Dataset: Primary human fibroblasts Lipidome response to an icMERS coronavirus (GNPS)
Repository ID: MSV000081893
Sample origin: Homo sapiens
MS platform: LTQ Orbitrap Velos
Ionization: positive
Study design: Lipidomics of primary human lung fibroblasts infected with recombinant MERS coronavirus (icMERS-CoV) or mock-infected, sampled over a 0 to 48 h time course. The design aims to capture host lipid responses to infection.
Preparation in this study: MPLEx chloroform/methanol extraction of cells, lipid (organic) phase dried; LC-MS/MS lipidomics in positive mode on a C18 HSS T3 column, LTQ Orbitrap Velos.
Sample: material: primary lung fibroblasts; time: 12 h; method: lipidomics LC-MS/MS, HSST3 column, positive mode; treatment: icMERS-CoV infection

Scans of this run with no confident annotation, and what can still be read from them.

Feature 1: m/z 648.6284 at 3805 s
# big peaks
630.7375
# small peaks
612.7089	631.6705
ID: Best ion formula, uncertain: C42H82NO3+. Another ion of the same compound would help confirm this. Some main peaks are unassigned, so the spectrum may be mixed.

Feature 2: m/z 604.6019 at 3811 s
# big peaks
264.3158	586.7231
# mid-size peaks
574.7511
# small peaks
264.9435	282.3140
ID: Composition C40H78NO2+; not identified further. This scan alone may not settle the call. Some main peaks are unassigned, so the spectrum may be mixed.

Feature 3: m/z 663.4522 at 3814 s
# big peaks
495.2638 [C30H40O4P+]	551.3266 [C34H48O4P+]
# mid-size peaks
439.2017 [C26H32O4P+]	607.3888 [C38H56O4P+ (loss of C4H8)]
ID: Likely Tris(2,4-di-tert-butylphenyl)phosphate, CC(C)(C)c1ccc(OP(=O)(Oc2ccc(C(C)(C)C)cc2C(C)(C)C)Oc2ccc(C(C)(C)C)cc2C(C)(C)C)c(C(C)(C)C)c1 or a close isomer (C42H63O4P, [M+H]+).
Possible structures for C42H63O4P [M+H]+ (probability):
  Tris(2,4-di-tert-butylphenyl)phosphate, CC(C)(C)c1ccc(OP(=O)(Oc2ccc(C(C)(C)C)cc2C(C)(C)C)Oc2ccc(C(C)(C)C)cc2C(C)(C)C)c(C(C)(C)C)c1, p=0.40
  tris(3,5-ditert-butylphenyl) phosphate, CC(C)(C)c1cc(OP(=O)(Oc2cc(C(C)(C)C)cc(C(C)(C)C)c2)Oc2cc(C(C)(C)C)cc(C(C)(C)C)c2)cc(C(C)(C)C)c1, p=0.04
  none of these, p=0.56

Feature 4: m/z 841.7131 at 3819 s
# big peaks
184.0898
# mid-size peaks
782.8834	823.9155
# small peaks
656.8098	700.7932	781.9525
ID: Composition C49H98N2O6P+; not identified further. This scan alone may not settle the call.

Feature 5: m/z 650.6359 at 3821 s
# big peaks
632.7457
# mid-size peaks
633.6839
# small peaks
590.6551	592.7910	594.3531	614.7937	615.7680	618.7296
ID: Likely inorganic or metal-containing ion. This scan alone may not settle the call.

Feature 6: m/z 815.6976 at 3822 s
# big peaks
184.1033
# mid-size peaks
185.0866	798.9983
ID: Best ion formula, uncertain: C47H96N2O6P+. This scan alone may not settle the call. Some main peaks are unassigned, so the spectrum may be mixed.

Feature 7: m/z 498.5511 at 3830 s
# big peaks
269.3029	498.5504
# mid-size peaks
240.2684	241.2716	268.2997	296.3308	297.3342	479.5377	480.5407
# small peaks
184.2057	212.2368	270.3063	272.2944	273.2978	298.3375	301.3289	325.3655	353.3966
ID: Likely inorganic or metal-containing ion. This scan alone may not settle the call.

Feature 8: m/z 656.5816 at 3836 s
# big peaks
439.4521 [C29H59O2+]
# mid-size peaks
411.4888	467.4849	638.7402
# small peaks
264.3105	440.1521
ID: Best ion formula, uncertain: C39H78NO6+.

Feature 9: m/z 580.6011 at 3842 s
# big peaks
95.0853 [C7H11+]	109.1009 [C8H13+]	296.3304 [C20H42N+]	313.3204	324.3613 [C22H46N+]
# mid-size peaks
97.1010 [C7H13+]	123.1164 [C9H15+]	225.2199 [C15H29O+]	267.2673 [C18H35O+]	268.2991 [C18H38N+]	284.2939 [C18H38NO+]	310.3095 [C20H40NO+]	312.3245 [C20H42NO+]	314.3233	323.3293 [C22H43O+]	352.3923 [C24H50N+]	562.5674	562.6392
ID: Ion C38H78NO2+, likely [M+H]+ of C38H77NO2; structure open.

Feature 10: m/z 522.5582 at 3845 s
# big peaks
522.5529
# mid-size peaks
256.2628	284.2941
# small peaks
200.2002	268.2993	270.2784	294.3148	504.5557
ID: Formula candidates: C35H72NO+ 0.65. The first would be C35H71NO as [M+H]+. If C35H72NO+: fragment formulas: 294.3148 C20H40N+, 284.2941 C18H38NO+, 270.2784 C17H36NO+, 268.2993 C18H38N+, 256.2628 C16H34NO+, 200.2002 C12H26NO+. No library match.

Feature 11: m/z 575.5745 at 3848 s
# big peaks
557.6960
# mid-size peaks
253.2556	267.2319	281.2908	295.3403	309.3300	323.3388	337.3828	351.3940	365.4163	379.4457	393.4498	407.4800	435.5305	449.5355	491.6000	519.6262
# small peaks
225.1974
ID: Best ion formula, uncertain: C39H75O2+. Another ion of the same compound would help confirm this. Some main peaks are unassigned, so the spectrum may be mixed.

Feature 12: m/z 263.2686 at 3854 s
# big peaks
132.1378 [C7H18NO+]
ID: Best ion formula, uncertain: C14H35N2O2+.

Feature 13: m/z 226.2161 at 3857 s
# big peaks
226.2159 [precursor]
# mid-size peaks
100.1119 [C6H14N+]	167.1538
# small peaks
98.0963 [C6H12N+]	111.0914	123.1166 [C9H15+]	141.1270 [C9H17O+ (loss of C5H11N)]	150.1272	166.1587 [C11H20N+ (loss of C3H8O)]
ID: Best ion formula, uncertain: C14H28NO+. This scan alone may not settle the call.

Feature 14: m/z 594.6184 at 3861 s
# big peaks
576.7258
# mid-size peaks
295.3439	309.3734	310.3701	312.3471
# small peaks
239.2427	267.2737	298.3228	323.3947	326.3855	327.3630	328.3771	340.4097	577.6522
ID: Composition C39H80NO2+; not identified further. This scan alone may not settle the call. Some main peaks are unassigned, so the spectrum may be mixed.

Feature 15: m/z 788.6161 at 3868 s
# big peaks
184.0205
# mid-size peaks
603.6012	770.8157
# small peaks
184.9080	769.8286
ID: Best ion formula, uncertain: C44H87NO8P+.
